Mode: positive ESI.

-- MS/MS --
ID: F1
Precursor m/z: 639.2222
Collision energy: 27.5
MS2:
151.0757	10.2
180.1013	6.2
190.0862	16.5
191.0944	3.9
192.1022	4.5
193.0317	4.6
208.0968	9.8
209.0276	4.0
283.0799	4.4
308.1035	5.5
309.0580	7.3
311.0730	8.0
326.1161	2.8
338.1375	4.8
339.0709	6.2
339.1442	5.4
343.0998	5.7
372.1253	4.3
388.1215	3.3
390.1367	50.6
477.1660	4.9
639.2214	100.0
By mass alone: 151.0757 C9H11O2+.

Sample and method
Organism listed for the study: Coptis chinensis
Acquired on: Q Exactive
Project: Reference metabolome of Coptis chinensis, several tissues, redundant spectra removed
